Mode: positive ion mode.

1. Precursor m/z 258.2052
- big peaks (above 50% of base peak): 226.179 [C13H24NO2+]
- mid-size peaks (15-50%): 163.147 [C12H19+] 180.174 [C12H22N+] 208.140
- small peaks (below 15%): 69.070 81.069 [C6H9+] 83.085 [C6H11+] 95.085 [C7H11+] 97.064 97.101 [C7H13+] 107.085 [C8H11+] 121.101 [C9H13+] 162.135 173.132 [C13H17+] 180.146 181.158 [C12H21O+] 190.130 198.184 [C12H24NO+] 208.168 [C13H22NO+] 223.168 [C14H23O2+] 226.152 244.161
Annotation: Ion C14H28NO3+, likely [M+H]+ of C14H27NO3; structure open. Estimated probability 0.87. Retention time: 8.5 min.

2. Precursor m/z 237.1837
- big peaks (above 50% of base peak): 177.126 [C12H17O+] 205.121
- mid-size peaks (15-50%): 95.085 [C7H11+] 107.085 [C8H11+] 109.101 [C8H13+] 121.101 [C9H13+] 137.095 [C9H13O+] 159.116 [C12H15+] 161.132 [C12H17+] 177.163 [C13H21+] 179.142 [C12H19O+] 219.173 [C15H23O+] 237.183 [precursor]
- small peaks (below 15%): 67.054 [C5H7+] 81.069 [C6H9+] 93.069 [C7H9+] 111.080 [C7H11O+] 135.116 [C10H15+] 149.132 [C11H17+] 151.111 [C10H15O+] 163.111 [C11H15O+] 175.147 [C13H19+]
Annotation: The ion is C15H25O2+. Estimated probability 1.00. Retention time: 8.5 min.

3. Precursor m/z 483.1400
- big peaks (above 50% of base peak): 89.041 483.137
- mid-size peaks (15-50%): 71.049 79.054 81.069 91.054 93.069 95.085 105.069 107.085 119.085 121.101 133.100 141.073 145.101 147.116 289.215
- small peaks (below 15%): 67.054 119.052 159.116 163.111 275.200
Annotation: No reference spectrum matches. Tentative formulas, best first: C21H27N2O9S+, score 0.16. Fragments with one fitting formula: 163.111 C11H15O+, 159.116 C12H15+, 147.116 C11H15+, 145.101 C11H13+, 133.100 C10H13+, 121.101 C9H13+, 119.085 C9H11+, 107.085 C8H11+, 105.069 C8H9+, 95.085 C7H11+, 93.069 C7H9+, 91.054 C7H7+, 81.069 C6H9+, 79.054 C6H7+, 71.049 C4H7O+, 67.054 C5H7+. Possible markers: 91.054 (benzyl or tropylium). Retention time: 8.5 min.

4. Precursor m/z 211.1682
- big peaks (above 50% of base peak): 57.034 [C3H5O+] 81.069 [C6H9+] 95.085 [C7H11+] 119.085 121.101 [C9H13+] 135.116 [C10H15+] 161.132 [C12H17+] 179.106 211.168 [precursor]
- mid-size peaks (15-50%): 67.054 [C5H7+] 69.070 [C5H9+] 83.085 [C6H11+] 85.064 [C5H9O+] 93.069 [C7H9+] 105.069 [C8H9+] 107.085 [C8H11+] 109.101 [C8H13+] 115.038 133.101 [C10H13+] 137.096 [C9H13O+] 175.147 [C13H19+] 179.142 [C12H19O+]
Annotation: Ion C13H23O2+, likely [M+H]+ of C13H22O2; structure open. Estimated probability 0.87. Retention time: 8.5 min.

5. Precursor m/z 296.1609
- big peaks (above 50% of base peak): 296.161 [precursor]
- mid-size peaks (15-50%): 73.059 113.096 [C7H13O+] 133.101 [C10H13+] 261.147 261.184 278.180 279.158
- small peaks (below 15%): 69.070 [C5H9+] 81.070 [C6H9+] 95.085 [C7H11+] 119.085 [C9H11+] 121.100 [C9H13+] 201.126 211.095 219.100 219.137 233.152 246.156 247.131 264.132 264.161
Annotation: Ion C14H27KNO3+, likely [M+K]+ of C14H27NO3; structure open. Likely class: Fatty Acyls. Another ion of the same compound would help confirm this. Estimated probability 0.90. Retention time: 8.5 min.

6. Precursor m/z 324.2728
- big peaks (above 50% of base peak): 59.049 [C3H7O+]
- mid-size peaks (15-50%): 115.111 [C7H15O+] 173.153 [C10H21O2+]
- small peaks (below 15%): 57.070 [C4H9+] 71.996 117.090 [C6H13O2+] 124.006 306.208 307.248
Annotation: Ion C16H38NO5+, likely [M+NH4]+ of C16H34O5; structure open. Likely class: Organooxygen compounds. Estimated probability 0.97. Retention time: 8.6 min.
Chance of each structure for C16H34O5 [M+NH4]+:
- CCCCOCC(C)OCC(C)OCC(C)OCC(C)O (0.30)
- 3-[3-[3-(3-butoxypropoxy)propoxy]propoxy]propan-1-ol, CCCCOCCCOCCCOCCCOCCCO (0.21)
- 2-[2-[2-(2-butoxypropoxy)propoxy]propoxy]propan-1-ol, CCCCOC(C)COC(C)COC(C)COC(C)CO (0.07)
- not listed (0.42)

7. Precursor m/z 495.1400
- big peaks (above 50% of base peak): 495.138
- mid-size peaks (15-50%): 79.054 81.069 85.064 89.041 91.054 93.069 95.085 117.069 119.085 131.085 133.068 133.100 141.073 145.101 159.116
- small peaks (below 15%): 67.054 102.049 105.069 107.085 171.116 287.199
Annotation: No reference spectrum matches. Tentative formulas, best first: C22H27N2O9S+, score 0.09. Fragments with one fitting formula: 171.116 C13H15+, 159.116 C12H15+, 145.101 C11H13+, 133.100 C10H13+, 131.085 C10H11+, 119.085 C9H11+, 117.069 C9H9+, 107.085 C8H11+, 105.069 C8H9+, 95.085 C7H11+, 93.069 C7H9+, 91.054 C7H7+, 85.064 C5H9O+, 81.069 C6H9+, 79.054 C6H7+, 67.054 C5H7+. Possible markers: 91.054 (benzyl or tropylium). Retention time: 8.6 min.

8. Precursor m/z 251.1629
- big peaks (above 50% of base peak): 98.984 251.163 [precursor]
- mid-size peaks (15-50%): 135.080 [C9H11O+] 151.075 [C9H11O2+] 159.116 [C12H15+] 173.132 [C13H17+] 177.090 [C11H13O2+] 191.106 [C12H15O2+] 191.142 [C13H19O+] 219.137 [C14H19O2+]
- small peaks (below 15%): 95.085 [C7H11+] 107.085 [C8H11+] 109.101 [C8H13+] 121.101 [C9H13+] 131.085 [C10H11+] 145.100 [C11H13+] 149.095 [C10H13O+] 163.111 [C11H15O+] 163.147 [C12H19+] 177.126 [C12H17O+] 201.126 [C14H17O+] 233.152 [C15H21O2+]
Annotation: The ion is C15H23O3+. Estimated probability 1.00. Retention time: 8.6 min.

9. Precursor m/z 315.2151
- big peaks (above 50% of base peak): 247.168 [C16H23O2+] 265.179 [C16H25O3+]
- mid-size peaks (15-50%): 81.070 [C6H9+] 93.069 [C7H9+] 95.085 [C7H11+] 107.085 [C8H11+] 109.101 [C8H13+] 119.085 [C9H11+] 121.101 [C9H13+] 133.100 [C10H13+] 135.080 [C9H11O+] 145.100 [C11H13+] 149.095 [C10H13O+] 163.111 [C11H15O+] 191.106 201.163 [C15H21+] 211.147 [C16H19+] 219.173 [C15H23O+] 229.158 [C16H21O+] 237.183 [C15H25O2+] 251.125 255.137
Annotation: Ion C17H31O5+, likely [M+H]+ of C17H30O5; structure open. Estimated probability 0.89. Retention time: 8.6 min.

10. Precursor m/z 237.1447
- big peaks (above 50% of base peak): 237.145 [precursor]
- small peaks (below 15%): 81.069 [C6H9+] 93.069 [C7H9+] 95.085 [C7H11+] 107.085 [C8H11+] 109.101 [C8H13+] 119.085 [C9H11+] 121.101 [C9H13+] 135.116 [C10H15+] 145.101 [C11H13+] 149.095 [C10H13O+] 149.132 [C11H17+] 159.116 [C12H15+] 161.132 [C12H17+] 163.111 [C11H15O+] 177.090 177.127 [C12H17O+] 191.142 201.163 205.121 219.137 219.173
Annotation: Ion formula probably C12H22NaO3+. Estimated probability 0.51. Retention time: 8.7 min.

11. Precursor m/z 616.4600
- big peaks (above 50% of base peak): 59.049 [C3H7O+]
- mid-size peaks (15-50%): 117.090 [C6H13O2+] 175.132 [C9H19O3+]
- small peaks (below 15%): 57.033 [C3H5O+] 115.075 [C6H11O2+] 233.173 [C12H25O4+]
Annotation: Likely PPG (10), CC(O)COC(C)COC(C)COC(C)COC(C)COC(C)COC(C)COC(C)COC(C)COC(C)CO (C30H62O11, [M+NH4]+). Likely class: Organooxygen compounds. Estimated probability 0.81. Retention time: 8.7 min.
Chance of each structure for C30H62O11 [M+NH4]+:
- PPG (10), CC(O)COC(C)COC(C)COC(C)COC(C)COC(C)COC(C)COC(C)COC(C)COC(C)CO (0.81)
- CC(O)COC(C)COC(C)COC(C)COC(C)COCC(C)OCC(C)OCC(C)OCC(C)OCC(C)O (0.06)
- not listed (0.13)

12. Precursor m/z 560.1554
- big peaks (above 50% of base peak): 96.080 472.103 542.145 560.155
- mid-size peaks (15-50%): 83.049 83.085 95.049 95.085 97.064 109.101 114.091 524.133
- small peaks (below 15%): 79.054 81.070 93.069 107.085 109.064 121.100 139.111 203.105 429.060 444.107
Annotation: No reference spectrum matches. Tentative formulas, best first: C18H30N3O17+, score 0.22; C30H27ClN3O6+, score 0.11; C29H27N3O7P+, score 0.10. Neutral losses: H2O to 542.145. Fragments with one fitting formula: 139.111 C9H15O+, 121.100 C9H13+, 114.091 C6H12NO+, 109.101 C8H13+, 109.064 C7H9O+, 107.085 C8H11+, 97.064 C6H9O+, 96.080 C6H10N+, 95.085 C7H11+, 95.049 C6H7O+, 93.069 C7H9+, 83.085 C6H11+, 83.049 C5H7O+, 81.070 C6H9+, 79.054 C6H7+. Retention time: 8.7 min.

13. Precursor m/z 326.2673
- big peaks (above 50% of base peak): 98.984 308.257 [C19H34NO2+]
- mid-size peaks (15-50%): 82.065 [C5H8N+] 174.991 181.158 [C12H21O+]
- small peaks (below 15%): 55.054 57.070 [C4H9+] 69.070 [C5H9+] 80.049 [C5H6N+] 81.069 [C6H9+] 83.085 [C6H11+] 93.069 [C7H9+] 94.065 [C6H8N+] 95.085 97.101 [C7H13+] 110.059 [C6H8NO+] 112.075 [C6H10NO+] 119.085 [C9H11+] 250.999 278.247 [C18H32NO+] 290.246 [C19H32NO+] 326.268 [precursor]
Annotation: Ion C19H36NO3+, likely [M+H]+ of C19H35NO3; structure open. Estimated probability 0.82. Retention time: 8.7 min.

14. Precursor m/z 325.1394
- big peaks (above 50% of base peak): 261.147
- mid-size peaks (15-50%): 81.069 [C6H9+] 93.069 [C7H9+] 95.085 [C7H11+] 107.085 [C8H11+] 109.101 [C8H13+] 119.085 [C9H11+] 121.100 [C9H13+] 123.080 [C8H11O+] 125.059 [C7H9O2+] 131.085 [C10H11+] 133.100 [C10H13+] 137.096 [C9H13O+] 149.059 [C9H9O2+] 197.131 205.121 [C13H17O2+] 215.142 [C15H19O+] 243.137 247.168 275.162 293.173 325.141 [precursor]
Annotation: Ion C15H26KO5+, likely [M+K]+ of C15H26O5; structure open. Another ion of the same compound would help confirm this. Estimated probability 0.81. Retention time: 8.7 min.

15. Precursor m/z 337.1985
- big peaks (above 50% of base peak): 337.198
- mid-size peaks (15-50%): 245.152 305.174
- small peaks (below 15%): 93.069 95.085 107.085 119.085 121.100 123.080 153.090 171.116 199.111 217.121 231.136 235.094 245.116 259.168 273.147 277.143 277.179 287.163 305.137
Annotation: Probably not a sample metabolite as such: calcium adduct ion, CaC13H33N2O5+. Estimated probability 0.53. Retention time: 8.7 min.

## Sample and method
Listed for the study as a whole: environmental samples, Synechococcus
Mass spectrometer: Q Exactive Plus
Preparation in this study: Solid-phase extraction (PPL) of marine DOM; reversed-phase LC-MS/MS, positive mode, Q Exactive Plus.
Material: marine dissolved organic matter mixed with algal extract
Method: positive mode MS2, Q Exactive Plus
Data set: DOM Inter-Laboratory-LCMS-2021-Lab030
